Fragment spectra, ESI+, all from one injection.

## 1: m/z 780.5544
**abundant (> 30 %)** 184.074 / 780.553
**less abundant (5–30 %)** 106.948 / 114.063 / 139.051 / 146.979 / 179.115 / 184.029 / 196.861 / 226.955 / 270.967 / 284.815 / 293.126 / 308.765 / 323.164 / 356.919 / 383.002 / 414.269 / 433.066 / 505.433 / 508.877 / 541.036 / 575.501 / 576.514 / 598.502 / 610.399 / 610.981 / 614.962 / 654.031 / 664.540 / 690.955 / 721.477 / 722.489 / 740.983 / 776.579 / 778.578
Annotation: Best ion formula, uncertain: C42H80NNaO8P+. This ion alone may not settle the call. Retention time: 6.6 min.

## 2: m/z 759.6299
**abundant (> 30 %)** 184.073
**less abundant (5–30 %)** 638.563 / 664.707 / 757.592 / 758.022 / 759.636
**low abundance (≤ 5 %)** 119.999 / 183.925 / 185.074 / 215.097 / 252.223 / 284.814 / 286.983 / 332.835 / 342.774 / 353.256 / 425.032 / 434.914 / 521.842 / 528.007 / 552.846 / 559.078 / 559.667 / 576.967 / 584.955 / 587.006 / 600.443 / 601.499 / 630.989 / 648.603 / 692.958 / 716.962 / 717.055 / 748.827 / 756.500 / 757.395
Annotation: Likely formula C43H87N2O6P ([M+H]+, ion C43H88N2O6P+). A better scan would help confirm this. Retention time: 6.1 min.
Annotated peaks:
- m/z 184.073 C5H15NO4P+
- m/z 759.636 C43H88N2O6P+ (precursor)

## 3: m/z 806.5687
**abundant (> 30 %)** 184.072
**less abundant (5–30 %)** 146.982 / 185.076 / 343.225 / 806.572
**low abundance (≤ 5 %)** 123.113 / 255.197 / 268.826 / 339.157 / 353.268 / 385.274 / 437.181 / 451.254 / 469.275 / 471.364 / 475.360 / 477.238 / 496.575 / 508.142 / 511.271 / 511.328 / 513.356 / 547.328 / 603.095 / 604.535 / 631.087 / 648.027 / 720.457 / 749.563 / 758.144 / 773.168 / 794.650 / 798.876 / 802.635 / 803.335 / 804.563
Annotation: Likely the lipid PC 38:6 (C46H80NO8P, [M+H]+). Retention time: 5.2 min.
Annotated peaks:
- m/z 146.982 C4H4O4P+
- m/z 184.072 C5H15NO4P+
- m/z 806.572 C46H81NO8P+ (precursor)

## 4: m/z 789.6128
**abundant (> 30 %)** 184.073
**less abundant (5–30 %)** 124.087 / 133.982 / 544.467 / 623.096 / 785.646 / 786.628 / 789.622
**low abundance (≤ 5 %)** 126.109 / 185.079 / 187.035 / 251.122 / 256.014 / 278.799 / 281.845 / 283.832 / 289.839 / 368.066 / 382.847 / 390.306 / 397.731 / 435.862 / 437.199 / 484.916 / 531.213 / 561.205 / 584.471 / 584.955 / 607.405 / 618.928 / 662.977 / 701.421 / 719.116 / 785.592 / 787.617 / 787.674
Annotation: Best ion formula, uncertain: C43H86N2O8P+. Retention time: 6.6 min.
Annotated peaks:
- m/z 184.073 C5H15NO4P+

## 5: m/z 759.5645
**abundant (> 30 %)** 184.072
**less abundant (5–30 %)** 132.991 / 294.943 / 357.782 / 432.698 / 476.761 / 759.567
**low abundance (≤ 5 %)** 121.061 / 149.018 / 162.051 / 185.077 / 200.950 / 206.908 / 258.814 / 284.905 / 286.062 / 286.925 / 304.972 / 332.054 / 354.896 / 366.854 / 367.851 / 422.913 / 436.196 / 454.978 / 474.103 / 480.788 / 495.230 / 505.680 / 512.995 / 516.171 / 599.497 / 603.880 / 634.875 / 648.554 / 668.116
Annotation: Best ion formula, uncertain: C41H80N2O8P+. Retention time: 7.3 min.
Annotated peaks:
- m/z 149.018 C3H5N2O5+
- m/z 184.072 C5H15NO4P+
- m/z 759.567 C41H80N2O8P+ (precursor)

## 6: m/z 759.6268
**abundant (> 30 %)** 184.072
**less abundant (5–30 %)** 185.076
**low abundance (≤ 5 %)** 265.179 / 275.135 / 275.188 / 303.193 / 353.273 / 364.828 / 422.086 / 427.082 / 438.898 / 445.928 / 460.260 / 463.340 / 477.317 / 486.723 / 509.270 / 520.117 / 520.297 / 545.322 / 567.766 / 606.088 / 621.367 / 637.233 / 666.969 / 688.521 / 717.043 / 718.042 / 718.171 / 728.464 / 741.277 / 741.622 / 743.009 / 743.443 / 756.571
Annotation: Best ion formula, uncertain: C43H86N2O6P+. What was isolated is the M+2 isotope of that ion. Retention time: 5.1 min.

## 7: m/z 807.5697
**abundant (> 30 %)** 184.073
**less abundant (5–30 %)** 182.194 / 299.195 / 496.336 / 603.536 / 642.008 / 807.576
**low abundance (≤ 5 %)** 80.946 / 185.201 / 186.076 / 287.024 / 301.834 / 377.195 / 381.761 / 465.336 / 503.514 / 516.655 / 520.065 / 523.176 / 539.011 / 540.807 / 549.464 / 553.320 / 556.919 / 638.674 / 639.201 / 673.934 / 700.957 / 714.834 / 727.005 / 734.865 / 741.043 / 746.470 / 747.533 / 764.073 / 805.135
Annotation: A weak lead: PC 38:6, C46H80NO8P, [M+H]+. What was isolated is the M+1 isotope of that ion. Retention time: 5.0 min.

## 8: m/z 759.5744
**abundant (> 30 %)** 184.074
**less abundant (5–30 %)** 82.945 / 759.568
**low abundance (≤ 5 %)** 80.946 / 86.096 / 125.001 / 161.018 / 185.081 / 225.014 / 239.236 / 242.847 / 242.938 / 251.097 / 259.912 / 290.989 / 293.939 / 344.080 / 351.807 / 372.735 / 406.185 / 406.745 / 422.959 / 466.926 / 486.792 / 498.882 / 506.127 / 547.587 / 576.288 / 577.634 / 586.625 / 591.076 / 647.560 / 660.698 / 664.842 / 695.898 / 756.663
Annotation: Likely the lipid PC 34:2 (C42H80NO8P, [M+H]+). What was isolated is the M+1 isotope of that ion. Retention time: 7.4 min.

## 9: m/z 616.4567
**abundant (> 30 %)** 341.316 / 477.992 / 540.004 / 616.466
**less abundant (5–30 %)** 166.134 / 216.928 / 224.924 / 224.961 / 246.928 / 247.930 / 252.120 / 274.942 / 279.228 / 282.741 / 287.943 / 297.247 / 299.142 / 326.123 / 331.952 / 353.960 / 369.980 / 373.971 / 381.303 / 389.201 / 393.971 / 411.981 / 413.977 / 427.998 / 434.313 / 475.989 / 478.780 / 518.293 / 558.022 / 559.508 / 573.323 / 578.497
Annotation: Best ion formula, uncertain: C36H64NaO6+. What was isolated is the M+1 isotope of that ion. Retention time: 5.6 min.

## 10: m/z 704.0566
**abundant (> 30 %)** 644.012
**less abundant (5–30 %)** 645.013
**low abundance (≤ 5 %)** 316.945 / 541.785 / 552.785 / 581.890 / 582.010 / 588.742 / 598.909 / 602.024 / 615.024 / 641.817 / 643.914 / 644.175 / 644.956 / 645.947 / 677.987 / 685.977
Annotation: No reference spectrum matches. Candidate ion formulas, none certain: C18H21F3N3O23+ (59% of fragment height). Top candidate: [M+H]+ of C18H20F3N3O23. Retention time: 0.1 min.

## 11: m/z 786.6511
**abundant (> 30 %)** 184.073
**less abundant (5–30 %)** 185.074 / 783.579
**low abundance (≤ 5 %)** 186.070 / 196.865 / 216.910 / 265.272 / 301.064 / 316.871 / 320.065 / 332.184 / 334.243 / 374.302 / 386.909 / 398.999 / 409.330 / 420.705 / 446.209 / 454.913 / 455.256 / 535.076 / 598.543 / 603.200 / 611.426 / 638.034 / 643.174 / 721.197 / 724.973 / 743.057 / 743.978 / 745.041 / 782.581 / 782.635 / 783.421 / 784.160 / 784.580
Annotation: Best ion formula, uncertain: C45H90N2O6P+. What was isolated is the M+1 isotope of that ion. Retention time: 5.2 min.

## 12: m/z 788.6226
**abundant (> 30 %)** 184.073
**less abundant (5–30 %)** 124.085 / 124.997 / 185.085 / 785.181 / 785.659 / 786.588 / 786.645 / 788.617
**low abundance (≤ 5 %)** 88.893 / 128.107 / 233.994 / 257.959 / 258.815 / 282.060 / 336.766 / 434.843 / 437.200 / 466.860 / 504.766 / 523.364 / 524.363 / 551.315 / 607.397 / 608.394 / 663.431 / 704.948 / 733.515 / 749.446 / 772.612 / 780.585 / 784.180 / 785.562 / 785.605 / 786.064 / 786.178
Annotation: Likely formula C44H86NO8P ([M+H]+, ion C44H87NO8P+). A better scan would help confirm this. Retention time: 6.4 min.
Annotated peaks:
- m/z 128.107 C7H14NO+
- m/z 184.073 C5H15NO4P+
- m/z 788.617 C44H87NO8P+ (precursor)

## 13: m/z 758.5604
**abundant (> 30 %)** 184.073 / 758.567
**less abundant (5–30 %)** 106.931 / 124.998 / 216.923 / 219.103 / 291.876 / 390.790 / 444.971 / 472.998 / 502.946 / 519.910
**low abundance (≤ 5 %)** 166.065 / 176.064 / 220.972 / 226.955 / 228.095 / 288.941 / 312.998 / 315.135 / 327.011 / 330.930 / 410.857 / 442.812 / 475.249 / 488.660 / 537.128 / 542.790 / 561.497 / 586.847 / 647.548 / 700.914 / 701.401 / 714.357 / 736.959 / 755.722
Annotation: Likely formula C42H80NO8P ([M+H]+, ion C42H81NO8P+). A better scan would help confirm this. Retention time: 7.4 min.
Annotated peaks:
- m/z 124.998 C2H6O4P+
- m/z 758.567 C42H81NO8P+ (precursor)

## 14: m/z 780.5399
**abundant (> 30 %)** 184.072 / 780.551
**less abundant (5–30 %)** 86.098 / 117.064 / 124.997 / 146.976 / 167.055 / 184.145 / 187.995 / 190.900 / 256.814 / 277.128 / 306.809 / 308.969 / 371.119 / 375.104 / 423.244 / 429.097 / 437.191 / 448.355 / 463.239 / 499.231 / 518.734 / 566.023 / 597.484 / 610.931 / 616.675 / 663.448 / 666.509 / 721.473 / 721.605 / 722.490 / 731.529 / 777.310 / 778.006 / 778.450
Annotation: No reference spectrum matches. No formula scored well. Fragments with one fitting formula: 117.064 C4H9N2O2+, 86.098 C5H12N+. Retention time: 6.5 min.

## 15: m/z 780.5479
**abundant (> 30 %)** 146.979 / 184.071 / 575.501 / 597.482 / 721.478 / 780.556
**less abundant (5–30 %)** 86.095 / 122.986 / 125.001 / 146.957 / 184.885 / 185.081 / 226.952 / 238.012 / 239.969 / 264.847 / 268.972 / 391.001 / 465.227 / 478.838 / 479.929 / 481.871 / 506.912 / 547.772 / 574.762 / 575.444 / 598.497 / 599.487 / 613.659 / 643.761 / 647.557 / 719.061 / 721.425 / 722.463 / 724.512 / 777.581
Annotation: Ion formula C42H80NNaO8P+; adduct and structure open. This ion alone may not settle the call. Retention time: 7.4 min.

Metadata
Source: Homo sapiens
Mass spectrometer: maXis
Study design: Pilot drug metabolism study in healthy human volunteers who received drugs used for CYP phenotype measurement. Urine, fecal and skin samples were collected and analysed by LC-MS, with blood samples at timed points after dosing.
Data set: DrugMetabolism
